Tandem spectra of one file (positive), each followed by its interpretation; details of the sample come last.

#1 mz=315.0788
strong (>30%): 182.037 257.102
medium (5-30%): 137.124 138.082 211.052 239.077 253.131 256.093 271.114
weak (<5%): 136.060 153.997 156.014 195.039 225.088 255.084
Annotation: The ion is C10H16N2NaO8+. This scan alone may not settle the call. Some main peaks are unassigned, so the spectrum may be mixed. RT 230 s.

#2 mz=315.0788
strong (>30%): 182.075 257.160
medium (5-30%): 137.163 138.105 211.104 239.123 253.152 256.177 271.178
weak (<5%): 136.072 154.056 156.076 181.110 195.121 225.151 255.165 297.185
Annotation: The ion is C10H16N2NaO8+. This scan alone may not settle the call. Some main peaks are unassigned, so the spectrum may be mixed. RT 235 s.

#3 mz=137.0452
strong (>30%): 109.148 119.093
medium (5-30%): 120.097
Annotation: Ion formula probably C4H9O5+. This scan alone may not settle the call. Some main peaks are unassigned, so the spectrum may be mixed. RT 229 s.

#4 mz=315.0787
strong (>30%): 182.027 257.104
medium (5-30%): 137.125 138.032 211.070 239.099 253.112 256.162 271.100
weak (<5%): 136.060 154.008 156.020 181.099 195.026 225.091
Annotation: Ion formula probably C10H16N2NaO8+. This scan alone may not settle the call. Some main peaks are unassigned, so the spectrum may be mixed. RT 231 s.

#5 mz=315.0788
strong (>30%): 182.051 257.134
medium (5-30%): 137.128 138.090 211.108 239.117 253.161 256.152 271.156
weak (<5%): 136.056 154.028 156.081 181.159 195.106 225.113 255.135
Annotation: The ion is C10H16N2NaO8+. This scan alone may not settle the call. Some main peaks are unassigned, so the spectrum may be mixed. RT 233 s.

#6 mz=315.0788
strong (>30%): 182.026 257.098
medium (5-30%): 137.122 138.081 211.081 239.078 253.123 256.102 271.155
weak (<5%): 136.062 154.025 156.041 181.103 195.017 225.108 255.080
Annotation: Ion formula probably C10H16N2NaO8+. This scan alone may not settle the call. Some main peaks are unassigned, so the spectrum may be mixed. RT 224 s.

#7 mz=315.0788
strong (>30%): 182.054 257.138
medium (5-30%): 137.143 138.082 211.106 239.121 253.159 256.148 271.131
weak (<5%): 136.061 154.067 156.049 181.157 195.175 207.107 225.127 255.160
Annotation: The ion is C10H16N2NaO8+. This scan alone may not settle the call. Some main peaks are unassigned, so the spectrum may be mixed. RT 228 s.

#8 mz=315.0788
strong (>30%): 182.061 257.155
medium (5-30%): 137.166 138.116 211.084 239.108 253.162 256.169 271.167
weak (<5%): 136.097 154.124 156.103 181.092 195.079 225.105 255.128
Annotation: The ion is C10H16N2NaO8+. This scan alone may not settle the call. Some main peaks are unassigned, so the spectrum may be mixed. RT 227 s.

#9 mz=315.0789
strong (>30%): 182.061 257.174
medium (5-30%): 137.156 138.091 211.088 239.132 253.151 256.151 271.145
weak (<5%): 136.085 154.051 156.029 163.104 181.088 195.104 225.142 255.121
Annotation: Ion formula probably C10H16N2NaO8+. This scan alone may not settle the call. Some main peaks are unassigned, so the spectrum may be mixed. RT 229 s.

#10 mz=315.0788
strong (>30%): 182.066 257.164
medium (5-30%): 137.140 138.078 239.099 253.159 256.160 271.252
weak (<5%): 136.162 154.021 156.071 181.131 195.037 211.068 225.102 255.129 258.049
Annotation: The ion is C10H16N2NaO8+. This scan alone may not settle the call. Some main peaks are unassigned, so the spectrum may be mixed. RT 234 s.

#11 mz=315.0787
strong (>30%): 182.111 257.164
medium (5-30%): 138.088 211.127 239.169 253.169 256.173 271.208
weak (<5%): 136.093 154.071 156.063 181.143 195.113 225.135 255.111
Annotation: Ion formula probably C10H16N2NaO8+. This scan alone may not settle the call. Some main peaks are unassigned, so the spectrum may be mixed. RT 225 s.

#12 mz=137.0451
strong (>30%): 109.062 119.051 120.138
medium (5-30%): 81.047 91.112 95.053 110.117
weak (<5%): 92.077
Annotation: Ion formula probably C5H5N4O+. This scan alone may not settle the call. Some main peaks are unassigned, so the spectrum may be mixed. RT 234 s.

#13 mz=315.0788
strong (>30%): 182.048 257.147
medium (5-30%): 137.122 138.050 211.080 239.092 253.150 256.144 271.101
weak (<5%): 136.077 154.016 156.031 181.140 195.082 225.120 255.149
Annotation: The ion is C10H16N2NaO8+. This scan alone may not settle the call. Some main peaks are unassigned, so the spectrum may be mixed. RT 232 s.

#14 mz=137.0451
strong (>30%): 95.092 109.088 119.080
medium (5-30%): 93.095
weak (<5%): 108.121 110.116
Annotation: Ion formula probably C4H9O5+. This scan alone may not settle the call. Some main peaks are unassigned, so the spectrum may be mixed. RT 235 s.

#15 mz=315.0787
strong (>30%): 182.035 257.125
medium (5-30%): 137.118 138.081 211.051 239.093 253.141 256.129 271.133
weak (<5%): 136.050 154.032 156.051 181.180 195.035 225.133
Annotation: Ion formula probably C10H16N2NaO8+. This scan alone may not settle the call. Some main peaks are unassigned, so the spectrum may be mixed. RT 235 s.

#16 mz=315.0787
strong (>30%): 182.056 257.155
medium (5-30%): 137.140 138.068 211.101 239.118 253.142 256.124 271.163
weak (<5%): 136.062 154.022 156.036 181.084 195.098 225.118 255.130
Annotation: The ion is C10H16N2NaO8+. This scan alone may not settle the call. Some main peaks are unassigned, so the spectrum may be mixed. RT 226 s.

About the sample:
Acquired on: LTQ Orbitrap Velos (Thermo Scientific)
Run details: run type: pooled QC
Title: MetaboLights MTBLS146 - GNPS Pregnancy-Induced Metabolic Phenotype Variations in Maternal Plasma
